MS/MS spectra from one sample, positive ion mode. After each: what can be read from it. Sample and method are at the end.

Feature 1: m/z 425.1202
395.0735(100) C19H16NaO8+ (C2H6 lost) / 410.0972(79) C20H19NaO8+• / 367.0781(22) C18H16NaO7+ (C3H6O lost) / 425.1224(11) C21H22NaO8+ (precursor) / 215.8039(4) / 215.8280(4) / 395.1336(2) / 304.2473(2)
[M+Na]+ of C21H22O8; best candidate, uncertain: Nobiletin, COc1ccc(-c2cc(=O)c3c(OC)c(OC)c(OC)c(OC)c3o2)cc1OC. Class: Flavonoids. (p = 0.68). RT 5.3 min.
Ranked candidates for C21H22O8 [M+Na]+: Nobiletin, COc1ccc(-c2cc(=O)c3c(OC)c(OC)c(OC)c(OC)c3o2)cc1OC 0.68; something else 0.32

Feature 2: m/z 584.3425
85.0648(100) C5H9O+ / 57.0701(43) C4H9+ / 127.0389(33) C6H7O3+ / 86.0680(18) / 69.0336(12) C4H5O+ / 214.8903(11) / 145.0492(7) C6H9O4+ / 247.1179(6) C11H19O6+ / 58.0733(6) / 229.1067(5) C11H17O5+ / 97.0284(5) C5H5O2+ / 128.0420(4) / 248.1209(2) / 169.0859(2)
[M+NH4]+ of C30H46O10; a weak lead is C=C1C2CCC3C4(C)CC(OC5OC(CO)C(O)C(O)C5OC(=O)CC(C)C)CC(C(=O)O)C4CCC3(C2)C1O or something close to it. (p = 0.51). RT 4.2 min.
Ranked candidates for C30H46O10 [M+NH4]+: C=C1C2CCC3C4(C)CC(OC5OC(CO)C(O)C(O)C5OC(=O)CC(C)C)CC(C(=O)O)C4CCC3(C2)C1O 0.33; C=C1C2CCC3C4(C)CC(OC5OC(COC(=O)CC(C)C)C(O)C(O)C5O)CC(C(=O)O)C4CCC3(C2)C1O 0.14; something else 0.53

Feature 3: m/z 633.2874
287.1104(100) C11H20NaO7+ / 589.2961(56) / 571.2878(13) C30H44NaO9+ (CH2O3 lost) / 269.1001(11) C11H18NaO6+ / 304.2435(5) / 85.0645(4) C5H9O+ / 185.0406(3) / 507.1301(3)
[M+Na]+ of C31H46O12; a weak lead is 3',4'-Didesulfo-4-carboxyatractyloside, C=C1C2CCC3C4(C)CC(OC5OC(CO)C(O)C(O)C5OC(=O)CC(C)C)CC(C(=O)O)(C(=O)O)C4CCC3(C2)C1O or something close to it. (p = 0.51). RT 3.4 min.
Ranked candidates for C31H46O12 [M+Na]+: 3',4'-Didesulfo-4-carboxyatractyloside, C=C1C2CCC3C4(C)CC(OC5OC(CO)C(O)C(O)C5OC(=O)CC(C)C)CC(C(=O)O)(C(=O)O)C4CCC3(C2)C1O 0.39; something else 0.61

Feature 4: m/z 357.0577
173.0207(100) C8H6NaO3+ (C8H8O5 lost) / 151.0388(67) C8H7O3+ / 357.0569(27) C16H14NaO8+ (precursor) / 207.0265(4) C8H8NaO5+ (C8H6O3 lost)
C16H14NaO8+; most likely C16H14O8 as [M+Na]+. No structure assigned. (p = 0.85). RT 2.5 min.
Ranked candidates for C16H14O8 [M+Na]+: Cc1cc(O)cc(O)c1C(=O)Oc1c(O)cc(C)c(C(=O)O)c1O 0.37; O=C(O)Cc1c(O)cc(O)cc1OC(=O)c1ccc(O)c(CO)c1 (in silico) 0.03; something else 0.60

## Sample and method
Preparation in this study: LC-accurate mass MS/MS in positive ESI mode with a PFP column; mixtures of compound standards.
Method: positive ESI, PFP column
Material: mixture of reference compounds (metabolites and exposome chemicals)
Run type: standard
Study: 2022 CASMI Contest - Raw Data
